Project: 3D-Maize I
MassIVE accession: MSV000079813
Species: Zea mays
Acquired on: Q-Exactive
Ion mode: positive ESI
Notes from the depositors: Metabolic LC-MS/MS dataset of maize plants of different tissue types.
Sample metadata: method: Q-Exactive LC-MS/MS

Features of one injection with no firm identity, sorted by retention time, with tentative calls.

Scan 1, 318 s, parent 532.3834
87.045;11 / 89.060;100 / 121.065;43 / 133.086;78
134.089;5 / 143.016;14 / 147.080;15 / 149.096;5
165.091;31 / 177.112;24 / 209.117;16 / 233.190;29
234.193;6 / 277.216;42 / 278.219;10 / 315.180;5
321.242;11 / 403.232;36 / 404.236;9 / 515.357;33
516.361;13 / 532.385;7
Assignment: Mass differences fit NH3 to 515.357. [M+NH4]+ of C28H50O8, probably CC(C)(C)CC(C)(C)c1ccc(OCCOCCOCCOCCOCCOCCOCCO)cc1. Estimated probability 0.74.
Candidates for C28H50O8 [M+NH4]+, with the chance of each: 74% CC(C)(C)CC(C)(C)c1ccc(OCCOCCOCCOCCOCCOCCOCCO)cc1 | 26% not listed

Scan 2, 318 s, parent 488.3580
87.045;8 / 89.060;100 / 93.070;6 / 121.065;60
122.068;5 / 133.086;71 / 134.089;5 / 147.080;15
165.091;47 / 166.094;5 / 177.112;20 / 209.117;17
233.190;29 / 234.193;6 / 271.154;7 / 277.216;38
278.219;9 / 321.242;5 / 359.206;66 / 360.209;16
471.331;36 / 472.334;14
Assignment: [M+NH4]+ of C26H46O7, probably CC(C)(C)CC(C)(C)c1ccc(OCCOCCOCCOCCOCCOCCO)cc1. Estimated probability 0.77.
Candidates for C26H46O7 [M+NH4]+, with the chance of each: 77% CC(C)(C)CC(C)(C)c1ccc(OCCOCCOCCOCCOCCOCCO)cc1 | 23% not listed

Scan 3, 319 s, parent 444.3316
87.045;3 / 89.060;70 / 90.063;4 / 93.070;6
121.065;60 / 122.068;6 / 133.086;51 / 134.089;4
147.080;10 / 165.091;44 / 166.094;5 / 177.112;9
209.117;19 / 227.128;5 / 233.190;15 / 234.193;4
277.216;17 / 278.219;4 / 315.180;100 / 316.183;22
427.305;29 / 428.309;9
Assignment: [M+NH4]+ of C24H42O6, probably CC(C)(C)CC(C)(C)c1ccc(OCCOCCOCCOCCOCCO)cc1. Estimated probability 0.75.
Candidates for C24H42O6 [M+NH4]+, with the chance of each: 75% CC(C)(C)CC(C)(C)c1ccc(OCCOCCOCCOCCOCCO)cc1 | 25% not listed

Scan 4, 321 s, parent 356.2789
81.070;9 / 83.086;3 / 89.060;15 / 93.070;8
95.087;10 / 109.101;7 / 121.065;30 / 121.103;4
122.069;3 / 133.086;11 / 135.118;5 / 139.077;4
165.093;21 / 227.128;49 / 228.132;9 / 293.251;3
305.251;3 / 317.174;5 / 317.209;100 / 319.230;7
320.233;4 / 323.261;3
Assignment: Composition C20H38NO4+; not identified further. Some main peaks are unassigned, so the spectrum may be mixed.

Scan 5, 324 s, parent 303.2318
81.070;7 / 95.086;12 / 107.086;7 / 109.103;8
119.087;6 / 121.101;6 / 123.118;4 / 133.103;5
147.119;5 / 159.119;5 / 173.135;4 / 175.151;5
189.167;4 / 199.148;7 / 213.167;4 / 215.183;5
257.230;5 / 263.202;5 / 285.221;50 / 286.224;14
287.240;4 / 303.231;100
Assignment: Composition C20H31O2+; not identified further.

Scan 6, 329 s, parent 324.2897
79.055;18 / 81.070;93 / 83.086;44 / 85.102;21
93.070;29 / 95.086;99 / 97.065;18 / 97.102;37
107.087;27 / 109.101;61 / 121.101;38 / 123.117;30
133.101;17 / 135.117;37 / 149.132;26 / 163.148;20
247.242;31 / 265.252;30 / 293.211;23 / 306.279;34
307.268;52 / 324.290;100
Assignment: Mass differences fit H2O to 306.279. Likely formula C20H37NO2 ([M+H]+, ion C20H38NO2+). Estimated probability 0.94.

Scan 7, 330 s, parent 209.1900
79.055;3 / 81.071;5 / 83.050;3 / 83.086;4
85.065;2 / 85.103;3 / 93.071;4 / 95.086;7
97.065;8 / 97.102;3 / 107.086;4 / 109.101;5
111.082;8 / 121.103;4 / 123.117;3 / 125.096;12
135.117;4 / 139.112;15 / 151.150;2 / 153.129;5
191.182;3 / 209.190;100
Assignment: Likely formula C14H24O ([M+H]+, ion C14H25O+). Estimated probability 0.83.

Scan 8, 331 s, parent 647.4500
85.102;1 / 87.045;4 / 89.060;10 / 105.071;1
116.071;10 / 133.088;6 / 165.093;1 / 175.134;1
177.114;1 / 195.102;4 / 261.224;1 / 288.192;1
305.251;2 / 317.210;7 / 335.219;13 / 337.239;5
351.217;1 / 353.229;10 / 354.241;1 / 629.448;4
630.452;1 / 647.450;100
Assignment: Low-mass fragments fit 116.071 C5H10NO2+, 89.060 C4H9O2+. Possible markers: 89.060 (polyethylene glycol unit).

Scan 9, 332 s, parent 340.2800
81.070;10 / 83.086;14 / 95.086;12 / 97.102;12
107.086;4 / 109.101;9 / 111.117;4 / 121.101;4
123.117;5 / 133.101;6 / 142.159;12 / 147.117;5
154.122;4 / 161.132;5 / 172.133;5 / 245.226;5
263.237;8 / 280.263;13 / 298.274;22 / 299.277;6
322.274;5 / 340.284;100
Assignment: Low-mass fragments fit 142.159 C9H20N+, 95.086 C7H11+, 83.086 C6H11+.

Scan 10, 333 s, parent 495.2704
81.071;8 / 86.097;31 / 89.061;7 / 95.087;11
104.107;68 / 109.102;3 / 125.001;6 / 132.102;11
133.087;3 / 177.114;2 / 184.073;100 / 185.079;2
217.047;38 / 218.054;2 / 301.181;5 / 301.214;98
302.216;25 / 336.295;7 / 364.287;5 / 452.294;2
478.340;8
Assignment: Low-mass fragments fit 132.102 C6H14NO2+, 104.107 C5H14NO+, 86.097 C5H12N+. Possible markers: 104.107 (choline).

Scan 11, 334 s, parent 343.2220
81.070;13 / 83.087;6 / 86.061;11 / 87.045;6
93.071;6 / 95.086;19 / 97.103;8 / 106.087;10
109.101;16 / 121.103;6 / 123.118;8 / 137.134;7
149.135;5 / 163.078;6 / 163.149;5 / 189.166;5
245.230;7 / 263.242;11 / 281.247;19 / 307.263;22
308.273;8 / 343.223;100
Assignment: Low-mass fragments fit 109.101 C8H13+, 95.086 C7H11+, 81.070 C6H9+.

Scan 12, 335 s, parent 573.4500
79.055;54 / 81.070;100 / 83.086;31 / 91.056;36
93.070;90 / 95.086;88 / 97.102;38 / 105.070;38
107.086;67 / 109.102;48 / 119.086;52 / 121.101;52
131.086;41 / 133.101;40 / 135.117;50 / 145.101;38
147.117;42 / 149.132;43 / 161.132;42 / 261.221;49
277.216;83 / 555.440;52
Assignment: Mass differences fit H2O to 555.440. Tentative composition C36H61O5+. This scan alone may not settle the call. Estimated probability 0.66.

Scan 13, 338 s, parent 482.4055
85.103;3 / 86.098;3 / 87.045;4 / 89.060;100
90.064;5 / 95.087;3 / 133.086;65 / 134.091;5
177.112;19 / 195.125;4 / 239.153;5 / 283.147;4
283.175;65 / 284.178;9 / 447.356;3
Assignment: Likely formula C25H52O7 ([M+NH4]+, ion C25H56NO7+). Estimated probability 0.87.
Candidates for C25H52O7 [M+NH4]+, with the chance of each: 27% CCCCCCCCCCCCCOCCOCCOCCOCCOCCOCCO | 8% CCCCCCCCCCCC(C)OCCOCCOCCOCCOCCOCCO (in silico) | 65% not listed

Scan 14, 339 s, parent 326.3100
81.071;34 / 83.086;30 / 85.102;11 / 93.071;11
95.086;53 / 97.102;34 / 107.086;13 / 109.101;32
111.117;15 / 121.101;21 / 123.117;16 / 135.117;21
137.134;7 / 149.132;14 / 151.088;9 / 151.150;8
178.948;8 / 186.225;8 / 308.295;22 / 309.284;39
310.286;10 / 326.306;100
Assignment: Mass differences fit NH3 to 309.284. Low-mass fragments fit 97.102 C7H13+, 95.086 C7H11+, 81.071 C6H9+.

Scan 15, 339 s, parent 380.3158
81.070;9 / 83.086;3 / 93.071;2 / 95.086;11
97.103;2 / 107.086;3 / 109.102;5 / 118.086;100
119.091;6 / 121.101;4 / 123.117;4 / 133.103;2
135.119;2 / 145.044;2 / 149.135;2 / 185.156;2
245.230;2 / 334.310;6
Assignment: Likely formula C23H41NO3 ([M+H]+, ion C23H42NO3+). Estimated probability 0.96.

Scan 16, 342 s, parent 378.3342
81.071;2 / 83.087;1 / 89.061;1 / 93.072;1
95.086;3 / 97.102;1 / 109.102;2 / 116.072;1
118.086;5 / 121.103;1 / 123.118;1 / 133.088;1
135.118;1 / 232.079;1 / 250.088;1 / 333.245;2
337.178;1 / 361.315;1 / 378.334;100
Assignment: Composition C22H45NNaO2+; not identified further. Another ion of the same compound would help confirm this.

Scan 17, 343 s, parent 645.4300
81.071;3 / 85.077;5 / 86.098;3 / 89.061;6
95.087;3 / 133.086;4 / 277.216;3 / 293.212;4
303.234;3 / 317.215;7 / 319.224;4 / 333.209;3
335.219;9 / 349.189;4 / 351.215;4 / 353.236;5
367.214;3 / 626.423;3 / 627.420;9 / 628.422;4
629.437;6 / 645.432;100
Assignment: Mass differences fit H2O to 627.420. Low-mass fragments fit 133.086 C6H13O3+, 85.077 C4H9N2+. Possible markers: 133.086 (polyethylene glycol unit).

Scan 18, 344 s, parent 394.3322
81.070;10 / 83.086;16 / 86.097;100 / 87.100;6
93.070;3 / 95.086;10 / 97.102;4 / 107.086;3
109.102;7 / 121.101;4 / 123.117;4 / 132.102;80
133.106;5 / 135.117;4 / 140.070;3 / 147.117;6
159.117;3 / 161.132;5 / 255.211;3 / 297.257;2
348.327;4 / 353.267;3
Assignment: Tentatively the lipid FA 18:2 amide of leucine (C24H43NO3, [M+H]+). Estimated probability 0.62.

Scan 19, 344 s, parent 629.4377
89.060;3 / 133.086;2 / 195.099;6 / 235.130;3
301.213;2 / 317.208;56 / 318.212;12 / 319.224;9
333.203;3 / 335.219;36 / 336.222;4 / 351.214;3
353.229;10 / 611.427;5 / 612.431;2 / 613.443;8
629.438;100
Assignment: Likely formula C36H62O7 ([M+Na]+, ion C36H62NaO7+).

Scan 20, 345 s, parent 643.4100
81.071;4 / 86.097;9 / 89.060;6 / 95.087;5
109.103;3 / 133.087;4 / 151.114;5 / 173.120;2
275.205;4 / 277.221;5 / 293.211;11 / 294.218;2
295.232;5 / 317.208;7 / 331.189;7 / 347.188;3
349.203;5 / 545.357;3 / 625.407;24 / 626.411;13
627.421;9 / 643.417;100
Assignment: Low-mass fragments fit 89.060 C4H9O2+, 86.097 C5H12N+. Possible markers: 89.060 (polyethylene glycol unit), 86.097 (leucine or isoleucine immonium).

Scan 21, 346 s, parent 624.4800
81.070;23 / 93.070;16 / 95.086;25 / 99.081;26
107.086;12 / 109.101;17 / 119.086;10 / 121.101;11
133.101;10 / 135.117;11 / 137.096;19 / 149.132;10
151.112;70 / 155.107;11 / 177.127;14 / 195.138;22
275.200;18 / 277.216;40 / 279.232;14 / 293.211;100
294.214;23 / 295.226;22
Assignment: Low-mass fragments fit 99.081 C6H11O+, 95.086 C7H11+, 81.070 C6H9+.

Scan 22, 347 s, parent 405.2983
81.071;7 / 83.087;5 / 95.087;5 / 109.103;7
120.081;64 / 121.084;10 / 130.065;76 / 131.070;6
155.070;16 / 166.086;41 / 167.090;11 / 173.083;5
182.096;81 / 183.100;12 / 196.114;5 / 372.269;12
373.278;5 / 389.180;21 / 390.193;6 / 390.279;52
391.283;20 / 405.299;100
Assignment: Low-mass fragments fit 173.083 C9H9N4+, 130.065 C9H8N+, 120.081 C8H10N+. Possible markers: 130.065 (indole methylene), 120.081 (phenylalanine immonium).
